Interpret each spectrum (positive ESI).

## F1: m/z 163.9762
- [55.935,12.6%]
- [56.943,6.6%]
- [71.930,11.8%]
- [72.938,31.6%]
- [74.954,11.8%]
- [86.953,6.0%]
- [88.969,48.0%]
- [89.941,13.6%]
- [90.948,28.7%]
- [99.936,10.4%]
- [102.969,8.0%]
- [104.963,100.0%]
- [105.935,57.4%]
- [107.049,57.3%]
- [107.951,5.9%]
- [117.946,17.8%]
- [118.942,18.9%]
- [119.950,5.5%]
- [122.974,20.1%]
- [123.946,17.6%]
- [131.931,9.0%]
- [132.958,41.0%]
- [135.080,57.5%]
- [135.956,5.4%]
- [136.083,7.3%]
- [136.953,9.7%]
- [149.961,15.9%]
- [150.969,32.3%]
Reads as inorganic or metal-containing ion. (p = 0.80). RT = 729 s Energy setting: 30.

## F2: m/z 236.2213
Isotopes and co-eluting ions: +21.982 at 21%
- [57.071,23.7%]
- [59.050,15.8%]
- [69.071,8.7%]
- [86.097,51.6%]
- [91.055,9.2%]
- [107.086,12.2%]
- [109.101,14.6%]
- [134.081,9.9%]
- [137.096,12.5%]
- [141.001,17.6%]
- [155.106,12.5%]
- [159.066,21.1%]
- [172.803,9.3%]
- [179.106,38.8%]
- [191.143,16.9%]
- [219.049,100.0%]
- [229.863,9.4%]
Formula: undetermined. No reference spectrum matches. RT = 732 s Energy setting: 30.

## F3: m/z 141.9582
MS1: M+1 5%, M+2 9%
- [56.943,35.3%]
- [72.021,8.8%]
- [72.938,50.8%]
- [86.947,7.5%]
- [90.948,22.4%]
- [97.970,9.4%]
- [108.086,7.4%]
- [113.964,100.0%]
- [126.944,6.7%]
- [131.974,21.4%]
Reads as inorganic or metal-containing ion. (p = 0.80). RT = 726 s Energy setting: 30.

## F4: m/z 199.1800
- [55.055,5.8%] "C4H7+ loss of C7H16N2O"
- [57.071,8.1%] "C4H9+ loss of C7H14N2O"
- [67.055,5.5%] "C5H7+ loss of C6H16N2O"
- [69.071,21.1%] "C5H9+ loss of C6H14N2O"
- [70.880,4.9%]
- [71.050,5.6%] "C4H7O+ loss of C7H16N2"
- [72.045,7.2%] "C3H6NO+ loss of C8H17N"
- [73.040,41.3%] "C2H5N2O+ loss of C9H18"
- [74.097,100.0%] "C4H12N+ loss of C7H11NO"
- [81.071,12.7%] "C6H9+ loss of C5H14N2O"
- [83.086,27.0%] "C6H11+ loss of C5H12N2O"
- [85.065,6.0%] "C5H9O+ loss of C6H14N2"
- [93.071,9.6%] "C7H9+ loss of C4H14N2O"
- [95.086,10.1%] "C7H11+ loss of C4H12N2O"
- [97.102,13.9%] "C7H13+ loss of C4H10N2O"
- [100.076,35.9%] "C5H10NO+ loss of C6H13N"
- [106.964,6.2%]
- [107.086,11.6%] "C8H11+ loss of C3H12N2O"
- [109.101,4.8%] "C8H13+ loss of C3H10N2O"
- [111.118,9.0%] "C8H15+ loss of C3H8N2O"
- [121.101,13.7%] "C9H13+ loss of C2H10N2O"
- [123.117,8.0%] "C9H15+ loss of C2H8N2O"
- [125.097,5.7%] "C8H13O+ loss of C3H10N2"
- [135.118,5.8%] "C10H15+ loss of CH8N2O"
- [152.968,4.8%]
- [163.148,22.9%]
- [181.158,10.1%]
- [199.181,81.8%] "C11H23N2O+ (precursor)"
Likely formula C11H22N2O ([M+H]+, ion C11H23N2O+). (p = 0.90). RT = 732 s Energy setting: 30.
Possible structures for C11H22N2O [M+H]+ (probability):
- 3-cyclohexyl-1,1-diethylurea, CCN(CC)C(=O)NC1CCCCC1, p=10%
- something else, p=90%

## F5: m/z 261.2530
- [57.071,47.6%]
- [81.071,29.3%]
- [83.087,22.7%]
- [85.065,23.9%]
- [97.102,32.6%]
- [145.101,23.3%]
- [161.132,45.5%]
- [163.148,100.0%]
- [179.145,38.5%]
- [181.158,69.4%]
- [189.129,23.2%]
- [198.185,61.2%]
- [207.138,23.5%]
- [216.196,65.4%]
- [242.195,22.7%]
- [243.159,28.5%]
Losses from the precursor: C2H7N to 216.196. Formula: undetermined. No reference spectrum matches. RT = 732 s Energy setting: 30.

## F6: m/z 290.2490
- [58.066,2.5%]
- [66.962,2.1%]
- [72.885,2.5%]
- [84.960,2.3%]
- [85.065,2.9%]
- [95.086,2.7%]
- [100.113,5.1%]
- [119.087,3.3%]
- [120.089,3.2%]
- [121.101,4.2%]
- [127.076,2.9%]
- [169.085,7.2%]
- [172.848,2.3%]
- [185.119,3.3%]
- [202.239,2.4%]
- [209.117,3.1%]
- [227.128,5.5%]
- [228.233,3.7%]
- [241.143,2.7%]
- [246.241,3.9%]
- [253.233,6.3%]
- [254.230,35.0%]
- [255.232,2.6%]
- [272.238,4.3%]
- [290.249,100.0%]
Losses from the precursor: 2 H2O to 254.230. Fragments with one fitting formula: 121.101 C9H13+, 119.087 C9H11+, 100.113 C6H14N+, 95.086 C7H11+, 85.065 C5H9O+, 58.066 C3H8N+. Formula: undetermined. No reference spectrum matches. RT = 724 s Energy setting: 30.

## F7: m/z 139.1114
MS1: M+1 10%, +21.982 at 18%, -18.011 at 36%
- [57.073,16.9%]
- [67.055,20.6%] "C5H7+ loss of C4H8O"
- [69.071,25.1%] "C5H9+ loss of C4H6O"
- [69.973,100.0%]
- [81.071,38.4%] "C6H9+ loss of C3H6O"
- [93.071,30.2%] "C7H9+ loss of C2H6O"
- [97.065,20.7%] "C6H9O+ loss of C3H6"
- [121.101,29.5%] "C9H13+ loss of H2O"
- [139.111,78.2%] "C9H15O+ (precursor)"
Ion formula C9H15O+; adduct and structure open. (p = 0.97). RT = 730 s Energy setting: 30.
Possible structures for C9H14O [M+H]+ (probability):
- 5-Isopropylbicyclo[3.1.0]hexan-2-one, CC(C)C12CCC(=O)C1C2, p=12%
- something else, p=88%

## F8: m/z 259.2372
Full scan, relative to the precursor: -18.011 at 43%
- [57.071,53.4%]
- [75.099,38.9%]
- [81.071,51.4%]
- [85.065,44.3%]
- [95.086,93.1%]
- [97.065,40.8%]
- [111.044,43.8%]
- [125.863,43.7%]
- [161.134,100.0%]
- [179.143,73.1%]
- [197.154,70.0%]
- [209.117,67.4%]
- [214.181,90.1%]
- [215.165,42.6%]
Best ion formula, uncertain: C14H31N2O2+. This scan alone may not settle the call. RT = 723 s Energy setting: 30.

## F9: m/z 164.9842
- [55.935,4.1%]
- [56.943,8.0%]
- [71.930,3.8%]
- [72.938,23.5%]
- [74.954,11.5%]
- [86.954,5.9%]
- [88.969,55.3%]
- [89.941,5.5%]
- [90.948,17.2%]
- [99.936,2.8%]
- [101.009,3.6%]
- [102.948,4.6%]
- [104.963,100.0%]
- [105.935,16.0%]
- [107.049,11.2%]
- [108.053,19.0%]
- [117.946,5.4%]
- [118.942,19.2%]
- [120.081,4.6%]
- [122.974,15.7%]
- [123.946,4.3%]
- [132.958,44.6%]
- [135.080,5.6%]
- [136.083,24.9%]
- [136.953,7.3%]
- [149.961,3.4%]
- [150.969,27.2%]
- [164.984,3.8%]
Reads as inorganic or metal-containing ion. (p = 0.80). RT = 725 s Energy setting: 30.

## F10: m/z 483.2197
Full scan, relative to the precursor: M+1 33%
- [58.066,4.4%] "C3H8N+"
- [91.055,15.8%]
- [93.901,2.5%]
- [113.060,2.5%]
- [147.081,2.7%]
- [175.844,2.6%]
- [308.120,5.4%] "C18H15FN3O+ loss of C8H14FNO2"
- [334.098,3.2%]
- [375.164,18.6%]
- [376.166,3.3%]
- [393.169,9.1%]
- [399.221,24.7%] "C22H28FN4O2+ loss of C4HFO"
- [400.221,4.4%]
- [419.226,100.0%]
- [420.231,13.5%]
- [425.191,7.3%]
- [425.349,2.7%]
- [439.228,17.2%]
- [440.231,4.5%]
- [443.207,8.9%]
- [445.206,61.9%]
- [446.205,9.5%]
- [463.215,82.7%] "C26H28FN4O3+ loss of HF"
- [464.218,10.2%]
- [465.206,25.5%]
- [477.235,4.9%]
- [483.224,41.2%] "C26H29F2N4O3+ (precursor)"
Best ion formula, uncertain: C26H29F2N4O3+. (p = 0.58). RT = 725 s Energy setting: 30.
Possible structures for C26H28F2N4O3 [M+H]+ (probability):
- CC1CN(c2c(F)c(NCc3ccccc3)c3c(=O)c(C(=O)O)cn(C4CC4)c3c2F)CC(C)N1, p=16%
- something else, p=84%

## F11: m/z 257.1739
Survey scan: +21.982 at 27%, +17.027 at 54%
- [57.071,8.6%] "C4H9+"
- [81.071,16.2%] "C6H9+ loss of C8H16O4"
- [83.086,10.5%] "C6H11+ loss of C8H14O4"
- [91.055,40.4%] "C7H7+ loss of C7H18O4"
- [93.071,6.4%] "C7H9+ loss of C7H16O4"
- [95.086,21.8%] "C7H11+ loss of C7H14O4"
- [97.065,12.0%] "C6H9O+ loss of C8H16O3"
- [107.087,6.2%]
- [109.101,9.9%] "C8H13+ loss of C6H12O4"
- [111.081,5.7%] "C7H11O+ loss of C7H14O3"
- [119.087,10.3%] "C9H11+ loss of C5H14O4"
- [121.102,9.1%] "C9H13+ loss of C5H12O4"
- [123.080,13.4%] "C8H11O+ loss of C6H14O3"
- [133.101,10.8%] "C10H13+ loss of C4H12O4"
- [135.118,9.9%] "C10H15+ loss of C4H10O4"
- [137.133,15.6%] "C10H17+ loss of C4H8O4"
- [147.116,9.5%]
- [161.133,83.9%] "C12H17+ loss of C2H8O4"
- [171.117,9.1%] "C13H15+ loss of CH10O4"
- [175.149,6.1%] "C13H19+ loss of CH6O4"
- [179.142,59.6%]
- [189.127,27.2%]
- [193.159,8.5%] "C13H21O+ loss of CH2O2 + H2O"
- [207.138,34.5%] "C13H19O2+ loss of CH6O2"
- [221.155,8.9%] "C14H21O2+ loss of 2 H2O"
- [225.147,19.5%]
- [239.167,6.4%]
- [243.159,100.0%]
Ion formula C14H25O4+; adduct and structure open. (p = 1.00). RT = 733 s Energy setting: 30.

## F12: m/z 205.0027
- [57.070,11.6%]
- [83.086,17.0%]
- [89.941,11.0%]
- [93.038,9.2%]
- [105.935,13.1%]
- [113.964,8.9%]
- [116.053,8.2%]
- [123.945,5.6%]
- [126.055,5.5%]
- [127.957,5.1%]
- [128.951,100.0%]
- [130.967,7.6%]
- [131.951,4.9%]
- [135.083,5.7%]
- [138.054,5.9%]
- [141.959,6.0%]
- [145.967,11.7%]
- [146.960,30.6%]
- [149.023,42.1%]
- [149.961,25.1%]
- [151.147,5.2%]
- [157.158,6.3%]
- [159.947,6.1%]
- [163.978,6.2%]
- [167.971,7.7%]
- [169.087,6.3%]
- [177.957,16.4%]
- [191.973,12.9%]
Reads as inorganic or metal-containing ion. (p = 0.80). RT = 728 s Energy setting: 30.

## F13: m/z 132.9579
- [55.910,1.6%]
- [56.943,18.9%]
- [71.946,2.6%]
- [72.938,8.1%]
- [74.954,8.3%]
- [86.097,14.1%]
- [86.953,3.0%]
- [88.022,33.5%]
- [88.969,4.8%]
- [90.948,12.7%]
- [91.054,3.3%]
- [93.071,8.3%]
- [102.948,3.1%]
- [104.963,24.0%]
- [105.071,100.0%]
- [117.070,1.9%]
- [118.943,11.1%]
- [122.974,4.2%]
Reads as inorganic or metal-containing ion. This scan alone may not settle the call. (p = 0.78) The spectrum may be mixed. RT = 731 s Energy setting: 30.

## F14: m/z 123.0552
- [67.055,1.4%] "C5H7+ loss of CN2O"
- [70.884,2.2%]
- [79.055,1.1%]
- [80.050,7.3%] "C5H6N+ loss of HNCO"
- [81.071,3.2%]
- [90.904,2.5%]
- [95.086,1.5%]
- [96.045,3.8%] "C5H6NO+ loss of HCN"
- [123.056,100.0%] "C6H7N2O+ (precursor)"
Likely Nicotinamide, NC(=O)c1cccnc1 (C6H6N2O, [M+H]+). (p = 0.88). RT = 729 s Energy setting: 30.
Possible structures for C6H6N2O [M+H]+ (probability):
- Nicotinamide, NC(=O)c1cccnc1, p=88%
- Isonicotinamide, NC(=O)c1ccncc1, p=6%
- something else, p=6%

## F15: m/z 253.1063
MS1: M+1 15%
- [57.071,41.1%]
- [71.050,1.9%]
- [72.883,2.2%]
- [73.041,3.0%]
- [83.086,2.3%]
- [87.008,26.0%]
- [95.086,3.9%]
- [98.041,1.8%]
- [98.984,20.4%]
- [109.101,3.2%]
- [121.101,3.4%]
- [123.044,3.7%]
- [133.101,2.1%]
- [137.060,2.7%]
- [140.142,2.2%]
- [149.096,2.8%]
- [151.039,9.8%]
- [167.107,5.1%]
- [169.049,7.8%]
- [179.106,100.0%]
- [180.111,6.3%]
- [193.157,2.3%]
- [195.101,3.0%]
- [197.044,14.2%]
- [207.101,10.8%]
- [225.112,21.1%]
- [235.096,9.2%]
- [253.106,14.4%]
Best ion formula, uncertain: C13H17O5+. The call may need more than this one scan. RT = 723 s Energy setting: 30.

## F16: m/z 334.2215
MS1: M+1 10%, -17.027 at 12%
- [54.010,55.8%]
- [59.050,83.4%] "C3H7O+"
- [71.960,52.7%]
- [85.065,59.4%] "C5H9O+"
- [88.076,100.0%] "C4H10NO+"
- [97.065,77.1%] "C6H9O+"
- [104.847,69.6%]
- [113.060,61.7%] "C6H9O2+"
- [115.075,61.3%] "C6H11O2+"
- [123.080,84.5%] "C8H11O+"
- [228.233,85.5%] "C14H30NO+ loss of C2H2O5"
Best ion formula, uncertain: C16H32NO6+. (p = 0.83). RT = 729 s Energy setting: 30.

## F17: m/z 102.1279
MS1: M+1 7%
- [57.071,0.9%] "C4H9+ loss of C2H7N"
- [58.066,4.9%] "C3H8N+ loss of C3H8"
- [72.082,2.4%] "C4H10N+ loss of C2H6"
- [74.097,14.2%] "C4H12N+ loss of C2H4"
- [87.068,0.6%]
- [102.129,100.0%] "C6H16N+ (precursor)"
Likely Triethylamine, CCN(CC)CC (C6H15N, [M+H]+). Class: Organonitrogen compounds. (p = 0.78). RT = 734 s Energy setting: 30.
Possible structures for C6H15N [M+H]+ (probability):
- Triethylamine, CCN(CC)CC, p=78%
- something else, p=22%

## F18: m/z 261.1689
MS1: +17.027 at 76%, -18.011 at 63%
- [55.055,10.6%] "C4H7+"
- [57.071,15.5%] "C4H9+"
- [69.071,19.3%] "C5H9+ loss of C8H16O5"
- [81.071,13.4%] "C6H9+ loss of C7H16O5"
- [83.086,18.7%] "C6H11+ loss of C7H14O5"
- [93.034,17.6%] "C6H5O+ loss of C7H20O4"
- [95.086,41.9%] "C7H11+ loss of C6H14O5"
- [105.071,10.0%] "C8H9+ loss of C5H16O5"
- [111.044,21.4%] "C6H7O2+ loss of C7H18O3"
- [121.101,16.5%] "C9H13+ loss of C4H12O5"
- [123.082,12.6%] "C8H11O+ loss of C5H14O4"
- [125.097,11.8%] "C8H13O+ loss of C5H12O4"
- [137.133,28.0%] "C10H17+ loss of C3H8O5"
- [151.147,10.7%]
- [161.134,100.0%] "C12H17+ loss of CH8O5"
- [167.084,12.1%]
- [171.117,21.4%] "C13H15+ loss of H10O5"
- [179.143,64.6%]
- [189.127,49.9%]
- [207.139,65.5%] "C13H19O2+ loss of 3 H2O"
- [243.159,26.2%] "C13H23O4+ loss of H2O"
[M+H]+ of C13H24O5; a weak lead is 3-hydroxytridecanedioic acid, O=C(O)CCCCCCCCCC(O)CC(=O)O or something close to it. (p = 0.51). RT = 727 s Energy setting: 30.
Possible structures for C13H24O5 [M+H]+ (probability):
- 3-hydroxytridecanedioic acid, O=C(O)CCCCCCCCCC(O)CC(=O)O, p=38%
- 2-hydroxytridecanedioic acid, O=C(O)CCCCCCCCCCC(O)C(=O)O, p=4%
- something else, p=58%

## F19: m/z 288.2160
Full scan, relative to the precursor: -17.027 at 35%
- [57.035,5.6%] "C3H5O+"
- [70.020,18.7%]
- [91.054,6.0%] "C7H7+ loss of C8H23NO4"
- [95.086,10.9%] "C7H11+ loss of C8H19NO4"
- [97.065,9.9%] "C6H9O+ loss of C9H21NO3"
- [99.081,5.4%] "C6H11O+ loss of C9H19NO3"
- [101.060,6.1%] "C5H9O2+ loss of C10H21NO2"
- [107.049,21.9%] "C7H7O+ loss of C8H23NO3"
- [111.044,9.3%] "C6H7O2+ loss of C9H23NO2"
- [113.060,10.0%] "C6H9O2+ loss of C9H21NO2"
- [119.086,100.0%] "C9H11+ loss of C6H19NO4"
- [125.097,8.0%] "C8H13O+ loss of C7H17NO3"
- [135.080,32.8%] "C9H11O+ loss of C6H19NO3"
- [136.084,6.2%]
- [189.164,8.4%] "C14H21+ loss of CH9NO4"
- [212.165,12.6%] "C12H22NO2+ loss of C3H8O2"
- [214.154,5.7%]
- [226.180,5.9%]
- [248.801,7.7%]
- [260.323,6.3%]
- [268.916,6.7%]
Best ion formula, uncertain: C15H30NO4+. (p = 0.65). RT = 732 s Energy setting: 30.

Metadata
Sample origin: Homo sapiens
Acquired on: Agilent 6545 QTOF
Preparation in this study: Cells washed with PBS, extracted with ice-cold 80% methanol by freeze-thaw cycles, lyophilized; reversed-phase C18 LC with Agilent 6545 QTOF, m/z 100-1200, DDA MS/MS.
Strain: MDA-MB-231
Extract: 80% methanol
Material: breast cancer cells
Genotype: KDM2B knockdown (shKDM2B)
This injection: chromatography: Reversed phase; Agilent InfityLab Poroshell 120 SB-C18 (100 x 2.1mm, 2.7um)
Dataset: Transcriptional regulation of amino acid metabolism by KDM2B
